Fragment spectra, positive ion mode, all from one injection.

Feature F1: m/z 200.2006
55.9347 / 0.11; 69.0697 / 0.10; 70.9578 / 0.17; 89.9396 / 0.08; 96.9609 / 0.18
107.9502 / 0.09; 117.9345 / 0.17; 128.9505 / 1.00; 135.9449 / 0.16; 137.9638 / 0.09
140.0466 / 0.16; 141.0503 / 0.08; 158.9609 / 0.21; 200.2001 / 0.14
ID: Tentative composition C12H26NO+. This scan alone may not settle the call. Much of the strong signal is not assigned to this ion. tR 9.1 min.

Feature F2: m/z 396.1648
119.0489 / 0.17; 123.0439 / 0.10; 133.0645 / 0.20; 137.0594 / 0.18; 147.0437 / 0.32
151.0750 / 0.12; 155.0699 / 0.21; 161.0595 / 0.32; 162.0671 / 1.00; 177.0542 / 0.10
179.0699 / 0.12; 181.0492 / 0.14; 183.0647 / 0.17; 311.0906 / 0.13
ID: [M+NH4]+ of C19H22O8; probably COC(=O)c1ccc(OC(CO)C(O)c2ccc(O)c(OC)c2)c(OC)c1 or a near isomer. tR 9.2 min.
Ranked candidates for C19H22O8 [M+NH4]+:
  COC(=O)c1ccc(OC(CO)C(O)c2ccc(O)c(OC)c2)c(OC)c1 (0.10)
  COc1cc(C(O)C(CO)Oc2c(OC)cc(C=O)cc2OC)ccc1O (0.07)
  not listed (0.83)
Assigned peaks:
  311.0906 C18H15O5+ (CH11NO3 lost)
  183.0647 C9H11O4+
  181.0492 C9H9O4+
  179.0699 C10H11O3+
  177.0542 C10H9O3+
  162.0671 C10H10O2+•
  161.0595 C10H9O2+
  155.0699 C8H11O3+
  151.0750 C9H11O2+
  147.0437 C9H7O2+
  137.0594 C8H9O2+
  133.0645 C9H9O+
  123.0439 C7H7O2+
  119.0489 C8H7O+

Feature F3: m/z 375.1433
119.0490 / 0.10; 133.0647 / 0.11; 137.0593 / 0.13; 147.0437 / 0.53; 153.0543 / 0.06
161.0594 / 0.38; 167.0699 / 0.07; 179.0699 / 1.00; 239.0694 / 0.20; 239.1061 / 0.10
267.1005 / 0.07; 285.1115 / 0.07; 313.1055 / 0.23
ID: C20H23O7+; most likely C20H22O7 as [M+H]+. No structure assigned. tR 9.2 min.
Assigned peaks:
  313.1055 C18H17O5+ (C2H6O2 lost)
  285.1115 C17H17O4+ (C3H6O3 lost)
  267.1005 C17H15O3+
  239.1061 C16H15O2+
  239.0694 C15H11O3+
  179.0699 C10H11O3+
  167.0699 C9H11O3+
  161.0594 C10H9O2+
  153.0543 C8H9O3+
  147.0437 C9H7O2+
  137.0593 C8H9O2+
  133.0647 C9H9O+
  119.0490 C8H7O+

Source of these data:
Organisms in the study include: Bacteria, Fungi
Acquired on: Q Exactive Plus
Study design: Thirty wood species were naturally inoculated, wetted and held at high humidity to study how wood extractive chemistry relates to microbial growth. Wood shavings and surface swab extracts were profiled by reverse phase LC-MS/MS.
Run details: method: reverse phase LC-MS/MS, Q Exactive Plus; material: wood shavings extract; extract: 50% methanol soak
Dataset: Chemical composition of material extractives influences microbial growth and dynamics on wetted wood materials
